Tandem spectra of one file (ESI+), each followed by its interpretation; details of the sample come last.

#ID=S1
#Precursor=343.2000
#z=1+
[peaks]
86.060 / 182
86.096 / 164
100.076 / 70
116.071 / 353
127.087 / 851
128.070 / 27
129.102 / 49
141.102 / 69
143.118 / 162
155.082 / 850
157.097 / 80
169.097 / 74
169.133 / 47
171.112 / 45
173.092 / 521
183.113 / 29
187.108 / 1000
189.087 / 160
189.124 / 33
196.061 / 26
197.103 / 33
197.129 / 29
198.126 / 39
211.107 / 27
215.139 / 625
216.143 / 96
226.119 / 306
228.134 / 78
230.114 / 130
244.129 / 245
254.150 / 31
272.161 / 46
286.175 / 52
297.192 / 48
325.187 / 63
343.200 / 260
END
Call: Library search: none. No formula scored well. By mass alone: 173.092 C7H13N2O3+, 157.097 C7H13N2O2+, 155.082 C7H11N2O2+, 143.118 C7H15N2O+, 141.102 C7H13N2O+, 127.087 C6H11N2O+, 116.071 C5H10NO2+, 100.076 C5H10NO+, 86.096 C5H12N+, 86.060 C4H8NO+. Elutes at 0.8 min.

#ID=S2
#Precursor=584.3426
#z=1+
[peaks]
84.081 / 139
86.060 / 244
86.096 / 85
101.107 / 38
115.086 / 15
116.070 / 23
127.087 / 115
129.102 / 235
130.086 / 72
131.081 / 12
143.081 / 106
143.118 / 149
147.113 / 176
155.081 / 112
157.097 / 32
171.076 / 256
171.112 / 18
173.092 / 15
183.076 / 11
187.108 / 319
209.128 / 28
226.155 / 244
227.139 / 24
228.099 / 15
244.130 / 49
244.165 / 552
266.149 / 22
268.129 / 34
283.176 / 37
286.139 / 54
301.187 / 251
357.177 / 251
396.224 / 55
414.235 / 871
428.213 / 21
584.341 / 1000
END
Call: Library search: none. No formula scored well. By mass alone: 171.076 C7H11N2O3+, 155.081 C7H11N2O2+, 147.113 C6H15N2O2+, 143.118 C7H15N2O+, 143.081 C6H11N2O2+, 130.086 C6H12NO2+, 129.102 C6H13N2O+, 127.087 C6H11N2O+, 86.096 C5H12N+, 86.060 C4H8NO+, 84.081 C5H10N+. Elutes at 0.8 min.

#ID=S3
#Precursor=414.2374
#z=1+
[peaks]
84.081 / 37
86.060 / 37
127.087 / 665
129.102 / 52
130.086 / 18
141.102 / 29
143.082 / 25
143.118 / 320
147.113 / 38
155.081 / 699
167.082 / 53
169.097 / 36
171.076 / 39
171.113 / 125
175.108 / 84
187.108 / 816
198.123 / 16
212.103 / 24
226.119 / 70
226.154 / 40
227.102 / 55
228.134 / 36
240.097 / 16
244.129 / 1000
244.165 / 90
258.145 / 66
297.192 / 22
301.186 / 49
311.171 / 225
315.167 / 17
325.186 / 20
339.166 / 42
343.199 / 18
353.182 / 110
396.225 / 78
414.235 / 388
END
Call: [M+H]+ of C18H31N5O6; probably CC(N)C(=O)NC(C(=O)NCC(=O)N1CCCC1C(=O)NC(C)C(=O)O)C(C)C or a near isomer. Estimated probability 0.72. Elutes at 0.8 min.
Structure candidates for C18H31N5O6 [M+H]+, most likely first: CC(N)C(=O)NC(C(=O)NCC(=O)N1CCCC1C(=O)NC(C)C(=O)O)C(C)C: 0.72 | not listed: 0.28
Assigned peaks: 414.235 C18H32N5O6+ (precursor) | 396.225 C18H30N5O5+ loss of H2O | 353.182 C16H25N4O5+ loss of C2H7NO | 339.166 C15H23N4O5+ loss of C3H9NO | 311.171 C14H23N4O4+ loss of C4H9NO2 | 301.186 C13H25N4O4+ loss of C5H7NO2 | 258.145 C11H20N3O4+ loss of C7H12N2O2 | 244.165 C11H22N3O3+ loss of C7H10N2O3 | 244.129 C10H18N3O4+ loss of C8H14N2O2 | 227.102 C10H15N2O4+ loss of C8H17N3O2 | 226.154 C11H20N3O2+ loss of C7H12N2O4 | 226.119 C10H16N3O3+ loss of C8H16N2O3 | 187.108 C8H15N2O3+ | 175.108 C7H15N2O3+ | 171.113 C8H15N2O2+ | 167.082 C8H11N2O2+ | 155.081 C7H11N2O2+ | 143.118 C7H15N2O+ | 129.102 C6H13N2O+ | 127.087 C6H11N2O+

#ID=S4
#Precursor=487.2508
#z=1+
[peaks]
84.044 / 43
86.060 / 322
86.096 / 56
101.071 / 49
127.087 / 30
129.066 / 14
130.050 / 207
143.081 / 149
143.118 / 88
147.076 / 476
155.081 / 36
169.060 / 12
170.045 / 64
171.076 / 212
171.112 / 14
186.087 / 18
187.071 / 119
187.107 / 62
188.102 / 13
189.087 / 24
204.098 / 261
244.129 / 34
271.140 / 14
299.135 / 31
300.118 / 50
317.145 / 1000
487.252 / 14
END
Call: Ion C20H35N6O8+, likely [M+H]+ of C20H34N6O8; structure open. This scan alone may not settle the call. Estimated probability 0.71. Elutes at 0.8 min.
Assigned peaks: 487.252 C20H35N6O8+ (precursor) | 317.145 C12H21N4O6+ loss of C8H14N2O2 | 300.118 C12H18N3O6+ loss of C8H17N3O2 | 204.098 C7H14N3O4+ | 187.107 C8H15N2O3+ | 187.071 C7H11N2O4+ | 171.076 C7H11N2O3+ | 170.045 C7H8NO4+ | 147.076 C5H11N2O3+ | 143.118 C7H15N2O+ | 143.081 C6H11N2O2+ | 130.050 C5H8NO3+ | 101.071 C4H9N2O+ | 86.096 C5H12N+ | 86.060 C4H8NO+ | 84.044 C4H6NO+

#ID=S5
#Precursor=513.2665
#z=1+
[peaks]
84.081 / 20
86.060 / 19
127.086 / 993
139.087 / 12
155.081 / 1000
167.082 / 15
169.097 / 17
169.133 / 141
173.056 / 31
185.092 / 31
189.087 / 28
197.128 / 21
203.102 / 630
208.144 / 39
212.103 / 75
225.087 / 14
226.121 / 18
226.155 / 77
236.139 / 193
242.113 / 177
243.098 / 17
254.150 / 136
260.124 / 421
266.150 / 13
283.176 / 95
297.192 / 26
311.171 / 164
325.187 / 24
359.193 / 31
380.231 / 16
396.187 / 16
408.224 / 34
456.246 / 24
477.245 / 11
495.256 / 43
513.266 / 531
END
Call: [M+H]+ of C22H36N6O8; probably CC(C)C(NC(=O)C1CCCN1C(=O)CN)C(=O)NCC(=O)N1CCCC1C(=O)NC(CO)C(=O)O or a near isomer. Likely class: Polypeptides. Estimated probability 0.72. Elutes at 0.8 min.
Structure candidates for C22H36N6O8 [M+H]+, most likely first: CC(C)C(NC(=O)C1CCCN1C(=O)CN)C(=O)NCC(=O)N1CCCC1C(=O)NC(CO)C(=O)O: 0.72 | not listed: 0.28
Assigned peaks: 513.266 C22H37N6O8+ (precursor) | 495.256 C22H35N6O7+ loss of H2O | 260.124 C10H18N3O5+ | 254.150 C12H20N3O3+ | 242.113 C10H16N3O4+ | 236.139 C12H18N3O2+ | 226.155 C11H20N3O2+ | 212.103 C9H14N3O3+ | 203.102 C8H15N2O4+ | 169.133 C9H17N2O+ | 155.081 C7H11N2O2+ | 127.086 C6H11N2O+

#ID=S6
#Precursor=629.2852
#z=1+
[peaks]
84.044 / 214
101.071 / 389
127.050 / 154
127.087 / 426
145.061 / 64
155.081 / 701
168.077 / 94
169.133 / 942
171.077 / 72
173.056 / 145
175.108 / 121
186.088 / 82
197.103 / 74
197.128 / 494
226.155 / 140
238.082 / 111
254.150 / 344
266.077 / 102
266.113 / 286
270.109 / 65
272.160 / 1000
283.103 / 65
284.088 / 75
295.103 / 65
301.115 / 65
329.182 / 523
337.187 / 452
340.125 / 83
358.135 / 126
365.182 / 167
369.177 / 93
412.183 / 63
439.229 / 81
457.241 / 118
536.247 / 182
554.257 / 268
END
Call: Ion C25H41N8O11+, likely [M+H]+ of C25H40N8O11; structure open. Estimated probability 0.82. Elutes at 0.8 min.
Structure candidates for C25H40N8O11 [M+H]+, most likely first: CC(C)C(NC(=O)C1CCCN1C(=O)CNC(=O)C(CCC(N)=O)NC(=O)C(CC(=O)O)NC(=O)CN)C(=O)NCC(=O)O (in silico): 0.17 | not listed: 0.83
Assigned peaks: 554.257 C23H36N7O9+ loss of C2H5NO2 | 536.247 C23H34N7O8+ loss of C2H7NO3 | 412.183 C17H26N5O7+ | 340.125 C13H18N5O6+ | 272.160 C12H22N3O4+ | 266.113 C12H16N3O4+ | 266.077 C11H12N3O5+ | 254.150 C12H20N3O3+ | 238.082 C10H12N3O4+ | 226.155 C11H20N3O2+ | 197.128 C10H17N2O2+ | 186.088 C7H12N3O3+ | 175.108 C7H15N2O3+ | 173.056 C6H9N2O4+ | 171.077 C7H11N2O3+ | 169.133 C9H17N2O+ | 168.077 C7H10N3O2+ | 155.081 C7H11N2O2+ | 145.061 C5H9N2O3+ | 127.087 C6H11N2O+ | 127.050 C5H7N2O2+ | 101.071 C4H9N2O+ | 84.044 C4H6NO+

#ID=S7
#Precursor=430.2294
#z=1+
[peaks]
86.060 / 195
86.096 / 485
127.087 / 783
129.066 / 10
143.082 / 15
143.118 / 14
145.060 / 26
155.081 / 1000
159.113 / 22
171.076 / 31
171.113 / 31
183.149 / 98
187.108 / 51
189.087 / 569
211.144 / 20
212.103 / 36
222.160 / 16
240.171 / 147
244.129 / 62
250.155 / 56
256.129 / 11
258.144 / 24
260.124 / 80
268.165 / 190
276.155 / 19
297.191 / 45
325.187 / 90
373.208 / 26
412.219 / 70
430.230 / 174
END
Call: Ion C18H32N5O7+, likely [M+H]+ of C18H31N5O7; structure open. Likely class: Polypeptides. Estimated probability 0.76. Elutes at 0.8 min.
Structure candidates for C18H31N5O7 [M+H]+, most likely first: CC(C)CC(NC(=O)C1CCCN1C(=O)CN)C(=O)NCC(=O)NC(CO)C(=O)O: 0.07 | CCC(C)C(NC(=O)C1CCCN1C(=O)CN)C(=O)NCC(=O)NC(CO)C(=O)O: 0.04 | not listed: 0.89
Assigned peaks: 430.230 C18H32N5O7+ (precursor) | 412.219 C18H30N5O6+ loss of H2O | 325.187 C15H25N4O4+ loss of C3H7NO3 | 268.165 C13H22N3O3+ loss of C5H10N2O4 | 260.124 C10H18N3O5+ loss of C8H14N2O2 | 250.155 C13H20N3O2+ loss of C5H12N2O5 | 244.129 C10H18N3O4+ loss of C8H14N2O3 | 240.171 C12H22N3O2+ loss of C6H10N2O5 | 189.087 C7H13N2O4+ | 187.108 C8H15N2O3+ | 183.149 C10H19N2O+ | 155.081 C7H11N2O2+ | 127.087 C6H11N2O+ | 86.096 C5H12N+ | 86.060 C4H8NO+

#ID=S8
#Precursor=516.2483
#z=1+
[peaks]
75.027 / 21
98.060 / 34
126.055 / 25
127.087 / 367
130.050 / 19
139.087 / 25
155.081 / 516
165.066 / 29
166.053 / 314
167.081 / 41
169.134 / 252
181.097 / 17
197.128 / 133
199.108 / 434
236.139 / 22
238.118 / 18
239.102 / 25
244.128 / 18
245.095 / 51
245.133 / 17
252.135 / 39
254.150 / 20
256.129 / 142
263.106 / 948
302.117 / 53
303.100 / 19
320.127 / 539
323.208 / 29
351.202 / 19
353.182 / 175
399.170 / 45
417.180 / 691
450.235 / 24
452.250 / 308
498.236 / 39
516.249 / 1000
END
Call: Ion C22H38N5O7S+, likely [M+H]+ of C22H37N5O7S; structure open. Estimated probability 0.83. Elutes at 0.8 min.
Assigned peaks: 516.249 C22H38N5O7S+ (precursor) | 452.250 C21H34N5O6+ loss of CH4OS | 417.180 C17H29N4O6S+ loss of C5H9NO | 399.170 C17H27N4O5S+ loss of C5H11NO2 | 353.182 C16H25N4O5+ loss of C6H13NO2S | 302.117 C12H20N3O4S+ | 256.129 C11H18N3O4+ | 252.135 C12H18N3O3+ | 245.095 C10H17N2O3S+ | 199.108 C9H15N2O3+ | 197.128 C10H17N2O2+ | 169.134 C9H17N2O+ | 167.081 C8H11N2O2+ | 166.053 C5H12NO3S+ | 155.081 C7H11N2O2+ | 127.087 C6H11N2O+

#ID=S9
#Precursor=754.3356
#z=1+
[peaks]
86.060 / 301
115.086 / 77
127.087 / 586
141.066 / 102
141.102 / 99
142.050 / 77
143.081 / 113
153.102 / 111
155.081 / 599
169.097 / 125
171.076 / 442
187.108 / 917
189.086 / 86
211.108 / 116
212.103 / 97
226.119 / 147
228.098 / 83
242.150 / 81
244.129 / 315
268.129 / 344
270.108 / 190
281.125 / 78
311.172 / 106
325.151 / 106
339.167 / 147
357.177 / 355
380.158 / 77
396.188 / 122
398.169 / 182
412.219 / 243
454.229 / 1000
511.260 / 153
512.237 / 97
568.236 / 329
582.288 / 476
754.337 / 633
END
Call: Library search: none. Tentative formulas, best first: C30H52N5O17+ (100% of fragment height). By mass alone: 171.076 C7H11N2O3+, 169.097 C8H13N2O2+, 155.081 C7H11N2O2+, 153.102 C8H13N2O+, 143.081 C6H11N2O2+, 142.050 C6H8NO3+, 141.102 C7H13N2O+, 141.066 C6H9N2O2+, 127.087 C6H11N2O+, 115.086 C5H11N2O+, 86.060 C4H8NO+. Elutes at 0.8 min.

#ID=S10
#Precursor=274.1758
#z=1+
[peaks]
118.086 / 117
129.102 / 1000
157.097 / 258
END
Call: Tentatively Gly-Val-Val, CC(C)C(NC(=O)C(NC(=O)CN)C(C)C)C(=O)O or a related isomer (C12H23N3O4, [M+H]+). Estimated probability 0.63. Elutes at 0.9 min.
Structure candidates for C12H23N3O4 [M+H]+, most likely first: Gly-Val-Val, CC(C)C(NC(=O)C(NC(=O)CN)C(C)C)C(=O)O: 0.63 | not listed: 0.37
Assigned peaks: 157.097 C7H13N2O2+ loss of C5H11NO2 | 129.102 C6H13N2O+ loss of C6H11NO3 | 118.086 C5H12NO2+ loss of C7H12N2O2

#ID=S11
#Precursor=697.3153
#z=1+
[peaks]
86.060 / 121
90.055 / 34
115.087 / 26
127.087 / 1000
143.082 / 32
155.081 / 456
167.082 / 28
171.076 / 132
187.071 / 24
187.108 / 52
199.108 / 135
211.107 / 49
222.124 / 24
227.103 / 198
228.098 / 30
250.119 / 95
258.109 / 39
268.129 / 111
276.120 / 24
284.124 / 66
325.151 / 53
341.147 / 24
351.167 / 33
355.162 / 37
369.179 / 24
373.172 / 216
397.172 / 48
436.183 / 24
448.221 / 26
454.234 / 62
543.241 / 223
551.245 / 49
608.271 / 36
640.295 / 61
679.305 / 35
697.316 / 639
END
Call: Ion formula probably C29H45N8O12+. Estimated probability 0.66. Elutes at 0.9 min.
Structure candidates for C29H44N8O12 [M+H]+, most likely first: CC(NC(=O)CNC(=O)C(CCC(=O)O)NC(=O)C1CCCN1C(=O)CNC(=O)C1CC(O)CN1C(=O)C1CCCN1C(=O)CN)C(=O)O (in silico): 0.10 | not listed: 0.90
Assigned peaks: 697.316 C29H45N8O12+ (precursor) | 640.295 C27H42N7O11+ loss of C2H3NO | 551.245 C24H35N6O9+ loss of C5H10N2O3 | 543.241 C22H35N6O10+ loss of C7H10N2O2 | 284.124 C12H18N3O5+ | 268.129 C12H18N3O4+ | 250.119 C12H16N3O3+ | 227.103 C10H15N2O4+ | 211.107 C10H15N2O3+ | 199.108 C9H15N2O3+ | 187.108 C8H15N2O3+ | 171.076 C7H11N2O3+ | 155.081 C7H11N2O2+ | 127.087 C6H11N2O+ | 86.060 C4H8NO+

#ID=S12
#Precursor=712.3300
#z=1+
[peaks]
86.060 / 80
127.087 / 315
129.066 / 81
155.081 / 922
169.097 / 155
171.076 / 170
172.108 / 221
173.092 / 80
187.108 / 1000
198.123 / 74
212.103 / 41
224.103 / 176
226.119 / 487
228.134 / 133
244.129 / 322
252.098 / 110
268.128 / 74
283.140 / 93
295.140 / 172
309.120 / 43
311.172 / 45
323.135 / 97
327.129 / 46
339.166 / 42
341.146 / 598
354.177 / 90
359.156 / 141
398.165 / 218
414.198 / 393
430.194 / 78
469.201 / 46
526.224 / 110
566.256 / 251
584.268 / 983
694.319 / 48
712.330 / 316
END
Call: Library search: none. Tentative formulas, best first: C34H46N7O10+ (100% of fragment height). By mass alone: 173.092 C7H13N2O3+, 172.108 C7H14N3O2+, 171.076 C7H11N2O3+, 169.097 C8H13N2O2+, 155.081 C7H11N2O2+, 129.066 C5H9N2O2+, 127.087 C6H11N2O+, 86.060 C4H8NO+. Elutes at 0.9 min.

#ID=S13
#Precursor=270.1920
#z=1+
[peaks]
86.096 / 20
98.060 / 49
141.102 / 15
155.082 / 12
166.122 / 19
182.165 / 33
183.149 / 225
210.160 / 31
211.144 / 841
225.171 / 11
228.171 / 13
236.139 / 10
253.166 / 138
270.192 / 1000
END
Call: Tentatively cyclo(L-Leu-Arg), CC(C)CC1NC(=O)C(CCCNC(=N)N)NC1=O or a related isomer (C12H23N5O2, [M+H]+). Estimated probability 0.51. Elutes at 0.9 min.
Structure candidates for C12H23N5O2 [M+H]+, most likely first: cyclo(L-Leu-Arg), CC(C)CC1NC(=O)C(CCCNC(=N)N)NC1=O: 0.42 | CCC(C)C1NC(=O)C(CCCNC(=N)N)NC1=O (in silico): 0.08 | not listed: 0.50
Assigned peaks: 270.192 C12H24N5O2+ (precursor) | 253.166 C12H21N4O2+ loss of NH3 | 211.144 C11H19N2O2+ loss of CH5N3 | 183.149 C10H19N2O+ loss of C2H5N3O | 98.060 C5H8NO+ loss of C7H16N4O

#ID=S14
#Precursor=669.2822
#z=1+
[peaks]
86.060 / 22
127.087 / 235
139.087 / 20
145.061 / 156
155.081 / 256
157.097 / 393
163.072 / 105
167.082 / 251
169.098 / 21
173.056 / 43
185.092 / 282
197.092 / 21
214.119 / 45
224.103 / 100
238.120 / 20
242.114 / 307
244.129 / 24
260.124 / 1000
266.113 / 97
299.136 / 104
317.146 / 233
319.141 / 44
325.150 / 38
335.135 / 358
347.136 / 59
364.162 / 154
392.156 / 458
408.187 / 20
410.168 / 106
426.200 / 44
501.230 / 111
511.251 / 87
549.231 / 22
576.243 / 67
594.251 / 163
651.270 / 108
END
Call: Ion formula probably C25H42N8NaO12+. Another ion of the same compound would help confirm this. Estimated probability 0.55. Elutes at 0.9 min.
Assigned peaks: 651.270 C25H40N8NaO11+ loss of H2O | 594.251 C23H37N7NaO10+ loss of C2H5NO2 | 576.243 C25H34N7O9+ loss of H8NNaO3 | 242.114 C10H16N3O4+ | 224.103 C10H14N3O3+ | 185.092 C8H13N2O3+ | 167.082 C8H11N2O2+ | 163.072 C5H11N2O4+ | 157.097 C7H13N2O2+ | 155.081 C7H11N2O2+ | 145.061 C5H9N2O3+ | 127.087 C6H11N2O+

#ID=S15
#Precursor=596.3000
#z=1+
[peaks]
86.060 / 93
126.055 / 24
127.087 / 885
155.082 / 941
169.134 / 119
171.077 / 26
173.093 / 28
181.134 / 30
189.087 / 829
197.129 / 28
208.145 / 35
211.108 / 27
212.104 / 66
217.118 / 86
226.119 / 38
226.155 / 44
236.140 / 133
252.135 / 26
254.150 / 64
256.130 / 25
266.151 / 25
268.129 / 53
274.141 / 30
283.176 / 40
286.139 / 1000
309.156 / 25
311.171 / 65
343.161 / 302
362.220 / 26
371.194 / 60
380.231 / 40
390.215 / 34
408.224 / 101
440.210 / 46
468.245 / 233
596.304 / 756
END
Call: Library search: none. No formula scored well. By mass alone: 169.134 C9H17N2O+, 155.082 C7H11N2O2+, 127.087 C6H11N2O+, 86.060 C4H8NO+. Elutes at 1.0 min.

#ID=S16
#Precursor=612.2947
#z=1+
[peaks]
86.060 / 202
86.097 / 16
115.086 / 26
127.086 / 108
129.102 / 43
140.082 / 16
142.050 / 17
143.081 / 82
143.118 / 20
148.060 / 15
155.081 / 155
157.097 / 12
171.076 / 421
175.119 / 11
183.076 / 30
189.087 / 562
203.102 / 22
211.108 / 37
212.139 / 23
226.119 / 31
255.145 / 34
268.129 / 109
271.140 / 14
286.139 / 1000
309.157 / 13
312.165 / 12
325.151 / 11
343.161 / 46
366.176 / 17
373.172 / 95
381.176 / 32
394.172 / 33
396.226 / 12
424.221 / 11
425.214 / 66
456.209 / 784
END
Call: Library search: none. No formula scored well. By mass alone: 171.076 C7H11N2O3+, 155.081 C7H11N2O2+, 143.081 C6H11N2O2+, 127.086 C6H11N2O+, 86.060 C4H8NO+. Elutes at 1.0 min.

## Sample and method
Sample origin: Pseudomonas sp. 1606 and Bacillus
Mass spectrometer: Q Exactive
Preparation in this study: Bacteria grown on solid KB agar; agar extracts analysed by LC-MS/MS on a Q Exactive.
Sample: time: 48 h; strain: FZB42
Data set: Pseud Bac interaction
Repository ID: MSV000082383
